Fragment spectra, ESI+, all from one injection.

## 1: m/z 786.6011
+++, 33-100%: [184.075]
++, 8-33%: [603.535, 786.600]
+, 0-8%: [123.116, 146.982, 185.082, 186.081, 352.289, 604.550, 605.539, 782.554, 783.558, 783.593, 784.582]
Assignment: Best ion formula, uncertain: C44H85NO8P+. Confidence 0.89. Eluted at 5.5 min.

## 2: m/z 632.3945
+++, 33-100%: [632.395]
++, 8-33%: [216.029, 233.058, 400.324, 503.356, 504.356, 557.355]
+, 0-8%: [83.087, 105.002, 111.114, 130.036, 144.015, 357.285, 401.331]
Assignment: Likely formula C31H57N3O8S ([M+H]+, ion C31H58N3O8S+). Confidence 0.88. Eluted at 6.0 min.
Structure candidates for C31H57N3O8S [M+H]+, most likely first: CCCCCCCCCCCCCCCCCCOC(=O)CCSCC(NC(=O)CCC(N)C(=O)O)C(=O)NCC(=O)O (in silico), p=0.22; something else, p=0.78

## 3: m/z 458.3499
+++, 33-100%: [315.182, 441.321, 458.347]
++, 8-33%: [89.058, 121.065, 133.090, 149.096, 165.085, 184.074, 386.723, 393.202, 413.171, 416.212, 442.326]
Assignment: Likely formula C25H44O6 ([M+NH4]+, ion C25H48NO6+). A better scan would help confirm this. Confidence 0.83. Eluted at 5.1 min.
Structure candidates for C25H44O6 [M+NH4]+, most likely first: CCCCCCC(C)(C)c1ccc(OCCOCCOCCOCCOCCO)cc1, p=0.40; CCCCCCCCCc1ccc(OCCOCCOCCOCCOCCO)cc1, p=0.05; CCC(C)CCC(CC)c1ccc(OCCOCCOCCOCCOCCO)cc1, p=0.03; CCCCCC(C)(CC)c1ccc(OCCOCCOCCOCCOCCO)cc1, p=0.03; something else, p=0.49

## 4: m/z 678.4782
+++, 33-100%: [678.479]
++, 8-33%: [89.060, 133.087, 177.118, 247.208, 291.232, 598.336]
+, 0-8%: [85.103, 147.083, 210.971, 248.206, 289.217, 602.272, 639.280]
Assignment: Best ion formula, uncertain: C35H68NO11+. A better scan would help confirm this. Eluted at 4.9 min.

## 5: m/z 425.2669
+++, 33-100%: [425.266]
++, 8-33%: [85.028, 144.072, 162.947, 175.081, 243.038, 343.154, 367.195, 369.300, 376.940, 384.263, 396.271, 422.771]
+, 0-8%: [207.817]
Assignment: Best ion formula, uncertain: C25H38NaO4+. This ion alone may not settle the call. Eluted at 5.7 min.

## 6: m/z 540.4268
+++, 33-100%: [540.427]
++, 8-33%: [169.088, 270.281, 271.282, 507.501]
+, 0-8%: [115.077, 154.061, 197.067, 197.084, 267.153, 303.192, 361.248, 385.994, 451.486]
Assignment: Best ion formula, uncertain: C31H58NO6+. Eluted at 6.0 min.

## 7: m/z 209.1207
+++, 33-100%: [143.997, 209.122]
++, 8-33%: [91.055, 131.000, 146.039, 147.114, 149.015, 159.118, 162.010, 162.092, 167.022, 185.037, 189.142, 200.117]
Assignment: No confident match or formula. Eluted at 5.8 min.

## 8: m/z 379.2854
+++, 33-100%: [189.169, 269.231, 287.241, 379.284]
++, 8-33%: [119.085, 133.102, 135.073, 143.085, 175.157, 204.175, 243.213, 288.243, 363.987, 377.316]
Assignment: Best ion formula, uncertain: C23H39O4+. Much of the strong signal is not assigned to this ion. Eluted at 5.8 min.

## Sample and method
Sample origin: Mus musculus
Instrument: Bruker impact HD (Q-TOF)
Preparation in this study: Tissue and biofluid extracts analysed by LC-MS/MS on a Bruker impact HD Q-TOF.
Sample: material: maternal brain; time: embryonic day 17.5; treatment: poly(I:C) (maternal immune stimulation)
Data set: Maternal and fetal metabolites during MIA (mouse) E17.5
